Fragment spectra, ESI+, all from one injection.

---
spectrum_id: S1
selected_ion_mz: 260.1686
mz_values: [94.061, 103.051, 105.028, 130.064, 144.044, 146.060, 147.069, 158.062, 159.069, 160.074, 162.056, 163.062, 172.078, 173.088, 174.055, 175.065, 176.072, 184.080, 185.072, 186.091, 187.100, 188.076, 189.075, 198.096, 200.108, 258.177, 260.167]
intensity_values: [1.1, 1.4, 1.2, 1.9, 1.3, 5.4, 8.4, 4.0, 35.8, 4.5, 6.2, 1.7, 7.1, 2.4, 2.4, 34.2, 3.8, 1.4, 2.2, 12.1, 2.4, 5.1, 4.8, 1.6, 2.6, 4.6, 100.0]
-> Reads as calcium adduct ion (CaC15H26N+). (p = 0.82). tR 220 s.

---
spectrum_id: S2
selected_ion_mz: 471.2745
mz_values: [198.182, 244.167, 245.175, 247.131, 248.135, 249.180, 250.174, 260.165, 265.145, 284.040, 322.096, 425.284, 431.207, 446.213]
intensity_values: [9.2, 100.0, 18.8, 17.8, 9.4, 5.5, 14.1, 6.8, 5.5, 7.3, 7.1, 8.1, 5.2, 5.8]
ion: [null, null, "C13H25O4+", null, null, "C14H26NaO2+", null, null, "C15H21O4+", null, null, null, null, null]
-> Ion formula probably C26H40NaO6+. This ion alone may not settle the call. (p = 0.51). tR 225 s.

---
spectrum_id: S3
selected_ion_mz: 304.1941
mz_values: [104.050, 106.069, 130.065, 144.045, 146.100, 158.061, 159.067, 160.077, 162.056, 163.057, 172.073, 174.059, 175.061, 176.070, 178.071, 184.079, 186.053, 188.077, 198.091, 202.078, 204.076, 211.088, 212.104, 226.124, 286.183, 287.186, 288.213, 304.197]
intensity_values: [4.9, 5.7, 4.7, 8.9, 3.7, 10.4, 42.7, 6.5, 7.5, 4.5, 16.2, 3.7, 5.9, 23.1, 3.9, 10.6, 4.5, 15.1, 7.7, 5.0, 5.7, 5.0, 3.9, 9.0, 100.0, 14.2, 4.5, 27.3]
ion: ["C7H6N+", null, "C9H8N+", "C9H6NO+", null, "C10H8NO+", null, "C10H10NO+", "C9H8NO2+", null, null, null, null, "C10H10NO2+", null, null, null, null, null, null, null, null, null, "C15H16NO+", "C18H24NO2+", null, null, null]
-> Ion formula probably C18H26NO3+. This scan alone may not settle the call. (p = 0.73). tR 233 s.

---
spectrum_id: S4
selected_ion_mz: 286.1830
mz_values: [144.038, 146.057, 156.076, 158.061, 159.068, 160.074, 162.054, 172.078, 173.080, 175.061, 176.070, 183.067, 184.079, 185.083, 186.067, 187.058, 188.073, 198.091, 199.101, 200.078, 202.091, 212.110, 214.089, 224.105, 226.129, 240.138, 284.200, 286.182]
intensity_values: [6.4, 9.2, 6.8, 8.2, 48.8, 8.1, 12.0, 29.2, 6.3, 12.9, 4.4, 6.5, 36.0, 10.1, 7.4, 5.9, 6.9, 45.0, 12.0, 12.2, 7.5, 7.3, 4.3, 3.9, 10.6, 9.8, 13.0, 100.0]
ion: [null, null, null, "C10H8NO+", null, null, "C9H8NO2+", "C11H10NO+", null, null, "C10H10NO2+", null, null, null, null, null, null, "C13H12NO+", null, null, null, null, "C13H12NO2+", "C15H14NO+", null, "C16H18NO+", null, "C18H24NO2+ precursor"]
-> Tentatively 1-hydroxy-2-(non-1-en-1-yl)quinolin-4-one, CCCCCCCC=Cc1cc(=O)c2ccccc2n1O (C18H23NO2, [M+H]+). Class: Quinolines and derivatives. (p = 0.56). tR 250 s.
Structure candidates for C18H23NO2 [M+H]+, most likely first: 1-hydroxy-2-(non-1-en-1-yl)quinolin-4-one, CCCCCCCC=Cc1cc(=O)c2ccccc2n1O (56%); CCCCCC=CCc1c(C)c(O)c2ccccc2[n+]1[O-] (17%); none of these (27%)

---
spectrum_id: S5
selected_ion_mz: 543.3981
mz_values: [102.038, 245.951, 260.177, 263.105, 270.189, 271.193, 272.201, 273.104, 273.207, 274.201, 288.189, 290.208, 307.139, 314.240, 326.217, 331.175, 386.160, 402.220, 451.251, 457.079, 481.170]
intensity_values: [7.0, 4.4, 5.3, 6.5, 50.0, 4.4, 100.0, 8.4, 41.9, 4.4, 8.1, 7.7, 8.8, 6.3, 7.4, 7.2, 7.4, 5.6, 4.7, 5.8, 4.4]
ion: [null, null, null, "C18H15O2+", null, null, "C18H26NO+", "C18H13N2O+", null, null, null, "C18H28NO2+", null, null, null, null, null, null, null, null, null]
-> Ion formula probably C36H51N2O2+. (p = 0.82). tR 269 s.

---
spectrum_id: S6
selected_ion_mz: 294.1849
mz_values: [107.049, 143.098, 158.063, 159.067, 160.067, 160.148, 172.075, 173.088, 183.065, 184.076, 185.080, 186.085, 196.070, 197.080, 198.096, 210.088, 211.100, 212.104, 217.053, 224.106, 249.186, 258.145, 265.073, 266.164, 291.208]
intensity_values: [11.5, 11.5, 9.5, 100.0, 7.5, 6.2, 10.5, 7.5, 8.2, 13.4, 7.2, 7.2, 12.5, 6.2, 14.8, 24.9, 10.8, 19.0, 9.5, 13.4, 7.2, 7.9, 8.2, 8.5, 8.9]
ion: ["C7H7O+", null, null, null, null, null, null, null, null, null, null, null, null, null, null, "C12H13NNaO+", null, "C12H15NNaO+", null, "C13H15NNaO+", null, null, null, null, null]
-> Tentatively 2-Nonylquinolin-4(1h)-One, CCCCCCCCCc1cc(=O)c2ccccc2[nH]1 (C18H25NO, [M+Na]+). This scan alone may not settle the call. (p = 0.55). tR 269 s.
Structure candidates for C18H25NO [M+Na]+, most likely first: 2-Nonylquinolin-4(1h)-One, CCCCCCCCCc1cc(=O)c2ccccc2[nH]1 (55%); none of these (45%)

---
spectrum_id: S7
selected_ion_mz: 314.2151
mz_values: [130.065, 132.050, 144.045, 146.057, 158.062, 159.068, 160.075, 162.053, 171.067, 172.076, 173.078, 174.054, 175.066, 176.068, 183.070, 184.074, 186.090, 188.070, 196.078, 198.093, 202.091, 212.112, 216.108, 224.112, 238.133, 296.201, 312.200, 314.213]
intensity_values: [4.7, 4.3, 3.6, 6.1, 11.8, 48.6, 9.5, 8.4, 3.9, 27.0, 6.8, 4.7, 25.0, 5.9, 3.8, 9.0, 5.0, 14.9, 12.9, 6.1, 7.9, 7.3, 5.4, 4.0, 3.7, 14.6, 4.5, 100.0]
ion: ["C9H8N+", null, "C9H6NO+", null, null, null, "C10H10NO+", null, null, "C11H10NO+", null, "C10H8NO2+", null, null, null, "C12H10NO+", "C12H12NO+", "C11H10NO2+", null, "C13H12NO+", null, null, null, null, null, "C20H26NO+", null, "C20H28NO2+ precursor"]
-> C20H28NO2+; most likely C20H27NO2 as [M+H]+. No structure assigned. (p = 0.71). tR 283 s.

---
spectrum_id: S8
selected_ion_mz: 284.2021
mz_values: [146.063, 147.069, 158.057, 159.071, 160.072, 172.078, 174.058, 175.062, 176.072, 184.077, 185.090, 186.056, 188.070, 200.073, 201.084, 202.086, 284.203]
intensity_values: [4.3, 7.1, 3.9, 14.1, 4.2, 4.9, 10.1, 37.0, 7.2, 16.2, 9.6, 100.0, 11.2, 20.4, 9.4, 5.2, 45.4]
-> Ion formula probably C19H26NO+. This scan alone may not settle the call. Some main peaks are unassigned, so the spectrum may be mixed. tR 283 s.

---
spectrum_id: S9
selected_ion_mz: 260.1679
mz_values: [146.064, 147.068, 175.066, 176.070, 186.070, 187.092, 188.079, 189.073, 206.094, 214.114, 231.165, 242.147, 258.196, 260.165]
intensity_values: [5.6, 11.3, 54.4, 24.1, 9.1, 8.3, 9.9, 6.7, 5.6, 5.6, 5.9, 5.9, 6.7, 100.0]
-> Ion formula probably C16H22NO2+. This scan alone may not settle the call. tR 288 s.

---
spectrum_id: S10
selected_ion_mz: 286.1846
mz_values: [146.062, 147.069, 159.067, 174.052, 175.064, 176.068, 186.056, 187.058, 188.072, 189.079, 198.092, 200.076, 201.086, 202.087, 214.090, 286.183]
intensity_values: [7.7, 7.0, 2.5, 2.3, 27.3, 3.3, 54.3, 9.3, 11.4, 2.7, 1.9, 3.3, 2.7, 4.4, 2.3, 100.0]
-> Reads as calcium adduct ion (CaC15H29NNa+). (p = 0.79). tR 289 s.

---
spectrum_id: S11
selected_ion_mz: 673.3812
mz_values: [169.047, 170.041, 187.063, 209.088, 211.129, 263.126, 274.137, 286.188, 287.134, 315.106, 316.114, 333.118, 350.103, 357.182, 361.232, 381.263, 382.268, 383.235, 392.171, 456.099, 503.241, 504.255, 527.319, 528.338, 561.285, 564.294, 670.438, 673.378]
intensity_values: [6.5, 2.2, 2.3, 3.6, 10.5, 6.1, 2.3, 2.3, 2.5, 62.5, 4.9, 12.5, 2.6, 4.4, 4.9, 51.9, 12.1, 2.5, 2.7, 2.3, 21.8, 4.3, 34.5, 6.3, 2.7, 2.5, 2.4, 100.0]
ion: ["C6H10NaO4+", null, null, null, "C10H20NaO3+", null, null, null, null, null, null, null, null, null, "C20H34NaO4+", null, null, null, null, null, "C22H40NaO11+", null, "C26H48NaO9+", null, null, null, null, "C32H58NaO13+ precursor"]
-> [M+Na]+ of C32H58O13; a weak lead is Rha-Rha-C10-C10, CCCCCCCC(CC(=O)O)OC(=O)CC(CCCCCCC)OC1OC(C)C(O)C(O)C1OC1OC(C)C(O)C(O)C1O or something close to it. Class: Fatty Acyls. (p = 0.64). tR 292 s.
Structure candidates for C32H58O13 [M+Na]+, most likely first: Rha-Rha-C10-C10, CCCCCCCC(CC(=O)O)OC(=O)CC(CCCCCCC)OC1OC(C)C(O)C(O)C1OC1OC(C)C(O)C(O)C1O (64%); CCCCCCCC(CC(=O)O)OC(=O)CC(CCCCCCC)OC1OC(C)C(O)C(OC2OC(C)C(O)C(O)C2O)C1O (6%); CCCCCCCC(CC(=O)O)OC(=O)CC(CCCCCCC)OC1(OC2OC(C)C(O)C(O)C2O)COC(C)C(O)C1O (5%); CCCCCC(C)C(CC(=O)O)OC(=O)CC(OC1OC(C)C(O)C(O)C1OC1OC(C)C(O)C(O)C1O)C(C)CCCCC (4%); none of these (21%)

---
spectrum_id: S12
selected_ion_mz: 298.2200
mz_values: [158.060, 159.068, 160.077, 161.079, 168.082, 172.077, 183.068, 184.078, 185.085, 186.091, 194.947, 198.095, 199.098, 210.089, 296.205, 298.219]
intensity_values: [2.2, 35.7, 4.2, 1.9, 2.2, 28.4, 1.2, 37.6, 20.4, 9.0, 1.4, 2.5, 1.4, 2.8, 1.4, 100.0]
ion: ["C10H8NO+", null, "C10H10NO+", null, "C12H10N+", "C11H10NO+", null, "C12H10NO+", null, null, null, null, null, null, null, "C20H28NO+ precursor"]
-> [M+H]+ of C20H27NO; a weak lead is CCCCCCCCC=CCc1cc(=O)c2ccccc2[nH]1 or something close to it. (p = 0.50). tR 293 s.
Structure candidates for C20H27NO [M+H]+, most likely first: CCCCCCCCC=CCc1cc(=O)c2ccccc2[nH]1 (50%); 2-[(E)-dec-1-enyl]-1-methylquinolin-4-one, CCCCCCCCC=Cc1cc(=O)c2ccccc2n1C (6%); 2-octyl-1-prop-1-enylquinolin-4-one, CC=Cn1c(CCCCCCCC)cc(=O)c2ccccc21 (4%); none of these (40%)

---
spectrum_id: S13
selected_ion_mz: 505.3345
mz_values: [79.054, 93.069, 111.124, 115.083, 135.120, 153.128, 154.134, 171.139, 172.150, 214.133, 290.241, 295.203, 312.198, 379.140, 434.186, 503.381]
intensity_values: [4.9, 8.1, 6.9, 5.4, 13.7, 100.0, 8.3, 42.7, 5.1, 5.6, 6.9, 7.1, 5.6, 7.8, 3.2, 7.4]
ion: ["C6H7+", "C7H9+", null, null, null, "C10H17O+", null, "C10H19O2+", null, null, null, null, null, null, null, null]
-> [M+H]+ of C26H48O9; a weak lead is Rha-C10-C10, CCCCCCCC(CC(=O)O)OC(=O)CC(CCCCCCC)OC1OC(C)C(O)C(O)C1O or something close to it. (p = 0.68). tR 294 s.
Structure candidates for C26H48O9 [M+H]+, most likely first: Rha-C10-C10, CCCCCCCC(CC(=O)O)OC(=O)CC(CCCCCCC)OC1OC(C)C(O)C(O)C1O (68%); none of these (32%)

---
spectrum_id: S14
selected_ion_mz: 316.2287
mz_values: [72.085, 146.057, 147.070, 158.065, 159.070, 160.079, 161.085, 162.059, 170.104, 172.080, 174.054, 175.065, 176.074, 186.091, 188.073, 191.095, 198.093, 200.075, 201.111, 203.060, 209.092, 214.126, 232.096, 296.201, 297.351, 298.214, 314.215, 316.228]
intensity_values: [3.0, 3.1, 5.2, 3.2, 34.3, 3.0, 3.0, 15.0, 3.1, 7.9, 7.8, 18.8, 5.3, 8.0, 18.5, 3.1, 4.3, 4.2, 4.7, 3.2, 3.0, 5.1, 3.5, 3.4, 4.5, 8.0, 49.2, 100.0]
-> C20H30NO2+; most likely C20H29NO2 as [M+H]+. No structure assigned. tR 304 s.

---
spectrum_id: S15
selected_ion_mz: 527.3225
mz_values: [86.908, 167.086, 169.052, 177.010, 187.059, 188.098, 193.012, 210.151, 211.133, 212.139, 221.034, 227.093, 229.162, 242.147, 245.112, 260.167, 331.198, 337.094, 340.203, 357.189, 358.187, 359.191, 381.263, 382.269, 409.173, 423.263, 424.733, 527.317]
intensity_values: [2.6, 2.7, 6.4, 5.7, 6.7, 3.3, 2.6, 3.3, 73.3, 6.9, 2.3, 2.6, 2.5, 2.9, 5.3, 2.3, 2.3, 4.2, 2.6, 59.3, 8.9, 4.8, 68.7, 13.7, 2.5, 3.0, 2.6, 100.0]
ion: [null, null, null, null, null, null, null, null, "C12H19O3+", null, null, null, null, null, null, null, null, null, null, null, null, null, null, null, null, "C20H39O9+", null, "C26H48NaO9+ precursor"]
-> Likely Rha-C10-C10, CCCCCCCC(CC(=O)O)OC(=O)CC(CCCCCCC)OC1OC(C)C(O)C(O)C1O or a close isomer (C26H48O9, [M+Na]+). (p = 0.79). tR 306 s.
Structure candidates for C26H48O9 [M+Na]+, most likely first: Rha-C10-C10, CCCCCCCC(CC(=O)O)OC(=O)CC(CCCCCCC)OC1OC(C)C(O)C(O)C1O (79%); none of these (21%)

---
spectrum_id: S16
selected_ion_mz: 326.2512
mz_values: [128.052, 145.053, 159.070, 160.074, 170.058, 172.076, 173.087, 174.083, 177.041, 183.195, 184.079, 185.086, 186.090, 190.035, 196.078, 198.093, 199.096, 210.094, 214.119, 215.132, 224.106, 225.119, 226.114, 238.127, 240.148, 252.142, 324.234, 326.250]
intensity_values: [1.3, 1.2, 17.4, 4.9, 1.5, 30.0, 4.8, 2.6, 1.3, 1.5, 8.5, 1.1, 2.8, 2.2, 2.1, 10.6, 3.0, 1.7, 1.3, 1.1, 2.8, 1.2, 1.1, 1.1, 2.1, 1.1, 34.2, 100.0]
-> C22H32NO+; most likely C22H31NO as [M+H]+. No structure assigned. tR 306 s.

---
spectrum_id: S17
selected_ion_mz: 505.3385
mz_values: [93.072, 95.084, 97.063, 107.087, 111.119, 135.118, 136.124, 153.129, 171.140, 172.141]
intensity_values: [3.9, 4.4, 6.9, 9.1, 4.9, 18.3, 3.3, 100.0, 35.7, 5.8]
ion: [null, "C7H11+", "C6H9O+", "C8H11+", null, "C10H15+", null, "C10H17O+", null, null]
-> Likely Rha-C10-C10, CCCCCCCC(CC(=O)O)OC(=O)CC(CCCCCCC)OC1OC(C)C(O)C(O)C1O or a close isomer (C26H48O9, [M+H]+). Class: Fatty Acyls. (p = 0.77). tR 315 s.
Structure candidates for C26H48O9 [M+H]+, most likely first: Rha-C10-C10, CCCCCCCC(CC(=O)O)OC(=O)CC(CCCCCCC)OC1OC(C)C(O)C(O)C1O (77%); none of these (23%)

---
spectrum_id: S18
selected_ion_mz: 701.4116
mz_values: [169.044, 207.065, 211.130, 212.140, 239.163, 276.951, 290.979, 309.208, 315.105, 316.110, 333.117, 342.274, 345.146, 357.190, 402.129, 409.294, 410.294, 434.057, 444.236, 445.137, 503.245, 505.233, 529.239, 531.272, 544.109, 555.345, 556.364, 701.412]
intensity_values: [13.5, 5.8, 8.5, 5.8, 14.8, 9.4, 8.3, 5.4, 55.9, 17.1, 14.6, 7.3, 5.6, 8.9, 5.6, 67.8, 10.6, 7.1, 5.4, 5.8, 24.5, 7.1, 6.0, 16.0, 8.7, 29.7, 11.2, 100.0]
ion: [null, null, "C10H20NaO3+", null, null, null, null, "C18H29O4+", null, null, null, null, null, null, null, null, null, null, null, "C17H26NaO12+", null, "C23H37O12+", null, "C24H44NaO11+", null, "C28H52NaO9+", null, "C34H62NaO13+ precursor"]
-> [M+Na]+ of C34H62O13; a weak lead is CCCCCCCCCC(CC(=O)O)OC(=O)CC(CCCCCCC)OC1OC(C)C(O)C(O)C1OC1OC(C)C(O)C(O)C1O or something close to it. (p = 0.52). tR 319 s.
Structure candidates for C34H62O13 [M+Na]+, most likely first: CCCCCCCCCC(CC(=O)O)OC(=O)CC(CCCCCCC)OC1OC(C)C(O)C(O)C1OC1OC(C)C(O)C(O)C1O (38%); none of these (62%)

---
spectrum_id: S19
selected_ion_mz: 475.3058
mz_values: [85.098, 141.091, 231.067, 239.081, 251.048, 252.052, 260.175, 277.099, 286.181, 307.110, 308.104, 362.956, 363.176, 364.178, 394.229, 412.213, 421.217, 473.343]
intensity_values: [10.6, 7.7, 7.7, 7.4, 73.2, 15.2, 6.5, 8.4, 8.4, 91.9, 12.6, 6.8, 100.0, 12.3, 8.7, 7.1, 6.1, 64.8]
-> C28H44O4P+; most likely C28H43O4P as [M+H]+. No structure assigned. tR 323 s.

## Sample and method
Sample origin: Pseudomonas aeruginosa
Acquired on: microTOF LC
Preparation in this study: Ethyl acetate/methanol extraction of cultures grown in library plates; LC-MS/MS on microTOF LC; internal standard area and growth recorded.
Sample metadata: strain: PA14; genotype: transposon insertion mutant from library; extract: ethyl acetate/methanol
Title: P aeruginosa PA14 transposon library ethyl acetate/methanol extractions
Keywords: proteomics
